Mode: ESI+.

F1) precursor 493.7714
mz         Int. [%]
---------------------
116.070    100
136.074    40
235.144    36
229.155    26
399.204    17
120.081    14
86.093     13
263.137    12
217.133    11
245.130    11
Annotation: By mass alone: 120.081 C8H10N+, 116.070 C5H10NO2+. Retention 171 s.

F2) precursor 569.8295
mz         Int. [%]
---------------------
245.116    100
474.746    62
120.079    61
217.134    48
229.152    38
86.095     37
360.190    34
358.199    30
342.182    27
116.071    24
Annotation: By mass alone: 116.071 C5H10NO2+, 86.095 C5H12N+. Retention 171 s.

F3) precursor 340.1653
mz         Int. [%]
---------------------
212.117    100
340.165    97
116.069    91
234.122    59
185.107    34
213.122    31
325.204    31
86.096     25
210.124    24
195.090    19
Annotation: C19H22N3O3+; most likely C19H21N3O3 as [M+H]+. No structure assigned. This scan alone may not settle the call. (p = 0.76). Retention 172 s.
Assigned peaks: 340.165 = C19H22N3O3+ (precursor) | 234.122 = C12H16N3O2+ | 212.117 = C13H14N3+ | 210.124 = C10H16N3O2+ | 195.090 = C13H11N2+ | 185.107 = C12H13N2+ | 116.069 = C5H10NO2+ | 86.096 = C5H12N+

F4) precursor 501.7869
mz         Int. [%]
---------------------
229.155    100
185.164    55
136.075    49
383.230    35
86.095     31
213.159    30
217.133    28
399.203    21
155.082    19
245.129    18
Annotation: By mass alone: 86.095 C5H12N+. Retention 173 s.

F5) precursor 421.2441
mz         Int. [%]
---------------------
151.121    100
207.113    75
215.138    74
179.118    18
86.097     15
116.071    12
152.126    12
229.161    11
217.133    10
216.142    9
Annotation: C21H33N4O5+; most likely C21H32N4O5 as [M+H]+. No structure assigned. Class: Carboxylic acids and derivatives. (p = 0.79). Retention 177 s.
Assigned peaks: 217.133 = C13H17N2O+ | 215.138 = C10H19N2O3+ | 207.113 = C11H15N2O2+ | 179.118 = C10H15N2O+ | 151.121 = C9H15N2+ | 116.071 = C5H10NO2+ | 86.097 = C5H12N+

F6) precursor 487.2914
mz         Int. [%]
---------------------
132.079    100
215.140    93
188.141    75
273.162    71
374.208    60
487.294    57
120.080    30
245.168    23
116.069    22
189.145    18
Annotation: Ion formula probably C26H39N4O5+. (p = 0.53). Retention 178 s.
Assigned peaks: 487.294 = C26H39N4O5+ (precursor) | 215.140 = C10H19N2O3+ | 132.079 = C9H10N+ | 120.080 = C8H10N+

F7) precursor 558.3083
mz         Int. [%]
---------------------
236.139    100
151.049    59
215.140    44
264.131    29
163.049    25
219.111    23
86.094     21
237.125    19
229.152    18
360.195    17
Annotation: Not annotated. Retention 178 s.

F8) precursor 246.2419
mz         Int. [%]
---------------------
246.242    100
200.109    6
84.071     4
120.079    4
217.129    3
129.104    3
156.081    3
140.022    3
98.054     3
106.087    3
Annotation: Ion formula probably C14H32NO2+. This scan alone may not settle the call. Retention 183 s.

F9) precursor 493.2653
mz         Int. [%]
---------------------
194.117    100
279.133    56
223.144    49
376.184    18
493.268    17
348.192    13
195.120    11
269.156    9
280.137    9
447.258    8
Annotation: C24H37N4O7+; most likely C24H36N4O7 as [M+H]+. No structure assigned. (p = 0.86). Retention 184 s.
Assigned peaks: 493.268 = C24H37N4O7+ (precursor) | 447.258 = C23H35N4O5+ loss of CH2O2 | 376.184 = C19H26N3O5+ | 279.133 = C14H19N2O4+ | 223.144 = C12H19N2O2+ | 194.117 = C11H16NO2+

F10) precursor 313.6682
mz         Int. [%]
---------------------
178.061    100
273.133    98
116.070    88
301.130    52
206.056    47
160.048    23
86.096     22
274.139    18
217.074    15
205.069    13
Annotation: By mass alone: 86.096 C5H12N+. Retention 189 s.

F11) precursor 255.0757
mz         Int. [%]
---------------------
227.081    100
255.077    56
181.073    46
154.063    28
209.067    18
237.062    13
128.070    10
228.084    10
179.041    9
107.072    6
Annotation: C14H11N2O3+; most likely C14H10N2O3 as [M+H]+. No structure assigned. This scan alone may not settle the call. (p = 0.92). Retention 190 s.
Assigned peaks: 255.077 = C14H11N2O3+ (precursor) | 227.081 = C13H11N2O2+ loss of CO | 154.063 = C11H8N+
Ranked candidates for C14H10N2O3 [M+H]+: O=C(O)c1cc2c([nH]c3ccccc32)c(C=CO)n1 (in silico) (6%) | 9H-Pyrido(3,4-b)indole-3-carboxylic acid, 1-acetyl-, CC(=O)c1nc(C(=O)O)cc2c1[nH]c1ccccc12 (5%) | 5-methyl-4-oxo-1H-1,10-phenanthroline-2-carboxylic acid, Cc1cc2cccnc2c2[nH]c(C(=O)O)cc(=O)c12 (3%) | something else (86%)

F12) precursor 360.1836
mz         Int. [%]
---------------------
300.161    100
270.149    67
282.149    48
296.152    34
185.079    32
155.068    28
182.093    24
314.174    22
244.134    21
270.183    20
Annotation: Mass differences fit C2H4O2 to 300.161. Retention 192 s.

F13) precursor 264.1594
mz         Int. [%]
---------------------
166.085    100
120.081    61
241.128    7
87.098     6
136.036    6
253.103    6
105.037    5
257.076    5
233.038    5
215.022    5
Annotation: C15H22NO3+; most likely C15H21NO3 as [M+H]+. No structure assigned. This scan alone may not settle the call. (p = 0.92). Retention 197 s.
Assigned peaks: 166.085 = C9H12NO2+ loss of C6H10O | 120.081 = C8H10N+
Ranked candidates for C15H21NO3 [M+H]+: Phe-C6:0, CCCCCC(=O)NC(Cc1ccccc1)C(=O)O (16%) | 2-(4-methylpentanoylamino)-3-phenylpropanoic acid, CC(C)CCC(=O)NC(Cc1ccccc1)C(=O)O (9%) | something else (75%)

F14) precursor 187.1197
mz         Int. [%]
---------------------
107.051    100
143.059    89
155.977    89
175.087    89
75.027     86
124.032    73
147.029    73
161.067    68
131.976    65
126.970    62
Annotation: Ion formula probably C10H16N2Na+. This ion alone may not settle the call. Much of the strong signal is not assigned to this ion. Retention 201 s.

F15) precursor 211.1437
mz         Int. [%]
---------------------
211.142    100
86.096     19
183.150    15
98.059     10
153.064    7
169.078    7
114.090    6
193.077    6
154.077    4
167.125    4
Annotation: Tentatively Cyclo(proline-leucine), CC(C)CC1NC(=O)C2CCCN2C1=O or a related isomer (C11H18N2O2, [M+H]+). Class: Carboxylic acids and derivatives. (p = 0.56). Retention 203 s.
Assigned peaks: 211.142 = C11H19N2O2+ (precursor) | 183.150 = C10H19N2O+ loss of CO | 153.064 = C7H9N2O2+ loss of C4H10 | 114.090 = C6H12NO+ loss of C5H7NO | 98.059 = C5H8NO+ | 86.096 = C5H12N+
Ranked candidates for C11H18N2O2 [M+H]+: Cyclo(proline-leucine), CC(C)CC1NC(=O)C2CCCN2C1=O (56%) | something else (44%)

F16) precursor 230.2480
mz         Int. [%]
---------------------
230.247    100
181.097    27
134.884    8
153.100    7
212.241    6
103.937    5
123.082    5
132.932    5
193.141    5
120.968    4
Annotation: Ion formula probably C14H32NO+. This scan alone may not settle the call. Retention 209 s.

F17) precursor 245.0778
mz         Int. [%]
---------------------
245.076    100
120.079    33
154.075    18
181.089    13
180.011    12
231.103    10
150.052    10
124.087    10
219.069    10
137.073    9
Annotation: Ion formula C12H14NaO4+; adduct and structure open. This ion alone may not settle the call. Retention 216 s.

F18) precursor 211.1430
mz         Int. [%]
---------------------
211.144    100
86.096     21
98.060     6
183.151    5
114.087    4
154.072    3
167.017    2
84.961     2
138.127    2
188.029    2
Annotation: Ion formula probably C11H19N2O2+. Class: Carboxylic acids and derivatives. (p = 0.79). Retention 248 s.
Assigned peaks: 211.144 = C11H19N2O2+ (precursor) | 183.151 = C10H19N2O+ loss of CO | 138.127 = C9H16N+ loss of C2H3NO2 | 98.060 = C5H8NO+ | 86.096 = C5H12N+

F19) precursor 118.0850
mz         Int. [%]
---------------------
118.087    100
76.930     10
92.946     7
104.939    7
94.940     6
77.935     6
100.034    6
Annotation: Ion formula probably C5H12NO2+. This scan alone may not settle the call. Retention 312 s.

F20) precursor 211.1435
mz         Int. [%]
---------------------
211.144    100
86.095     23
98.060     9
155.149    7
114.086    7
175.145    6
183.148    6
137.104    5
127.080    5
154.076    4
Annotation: Ion formula probably C11H19N2O2+. Retention 361 s.

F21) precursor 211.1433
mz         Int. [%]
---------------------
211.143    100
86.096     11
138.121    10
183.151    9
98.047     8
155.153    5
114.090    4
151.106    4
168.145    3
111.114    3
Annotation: Ion formula C11H19N2O2+; adduct and structure open. This scan alone may not settle the call. Retention 396 s.

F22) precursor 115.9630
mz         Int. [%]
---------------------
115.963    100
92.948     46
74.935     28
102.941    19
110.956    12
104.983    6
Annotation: Likely inorganic or metal-containing ion. This scan alone may not settle the call. (p = 0.76). Retention 408 s.

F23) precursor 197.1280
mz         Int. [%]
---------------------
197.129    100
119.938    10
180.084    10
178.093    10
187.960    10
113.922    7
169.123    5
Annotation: Ion formula probably C10H17N2O2+. This scan alone may not settle the call. Retention 408 s.

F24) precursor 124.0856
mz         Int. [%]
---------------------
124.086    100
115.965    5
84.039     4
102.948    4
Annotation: Ion formula C6H10N3+; adduct and structure open. This scan alone may not settle the call. Retention 425 s.

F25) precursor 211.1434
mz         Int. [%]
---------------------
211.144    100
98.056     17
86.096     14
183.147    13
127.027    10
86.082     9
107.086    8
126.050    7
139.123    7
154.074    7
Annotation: Ion formula C11H19N2O2+; adduct and structure open. Class: Carboxylic acids and derivatives. This scan alone may not settle the call. (p = 0.98). Retention 427 s.
Assigned peaks: 211.144 = C11H19N2O2+ (precursor) | 183.147 = C10H19N2O+ loss of CO | 139.123 = C8H15N2+ loss of C3H4O2 | 107.086 = C8H11+ | 86.096 = C5H12N+
Ranked candidates for C11H18N2O2 [M+H]+: Cyclo(proline-leucine), CC(C)CC1NC(=O)C2CCCN2C1=O (31%) | CCCCC1NC(=O)C2CCCN2C1=O (3%) | something else (66%)

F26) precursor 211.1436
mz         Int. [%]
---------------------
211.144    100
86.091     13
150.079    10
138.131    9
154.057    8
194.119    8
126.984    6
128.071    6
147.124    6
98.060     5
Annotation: Ion formula C11H19N2O2+; adduct and structure open. This scan alone may not settle the call. Retention 458 s.

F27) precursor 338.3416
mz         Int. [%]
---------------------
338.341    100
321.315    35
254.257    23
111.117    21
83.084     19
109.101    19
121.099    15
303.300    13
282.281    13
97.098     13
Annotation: Probably FA 22:1 amide, C22H43NO, as [M+H]+. Retention 471 s.

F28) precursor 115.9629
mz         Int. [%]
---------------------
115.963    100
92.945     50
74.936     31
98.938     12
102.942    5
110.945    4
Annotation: Likely inorganic or metal-containing ion. This scan alone may not settle the call. (p = 0.66). Retention 473 s.

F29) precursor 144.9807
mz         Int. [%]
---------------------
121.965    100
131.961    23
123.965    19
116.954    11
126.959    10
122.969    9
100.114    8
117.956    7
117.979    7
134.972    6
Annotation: Likely inorganic or metal-containing ion. (p = 0.80). Retention 480 s.

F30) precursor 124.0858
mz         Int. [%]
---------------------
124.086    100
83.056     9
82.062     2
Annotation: Ion formula C6H10N3+; adduct and structure open. This scan alone may not settle the call. Retention 486 s.

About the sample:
Sample origin: Escherichia coli
Mass spectrometer: maXis 4G
Material: culture supernatant
Medium: tryptic soy broth
Extract: solid-phase extraction, methanol eluate
Project: AMG Bloom Attack
Keywords: bacteria, cultures, bloom
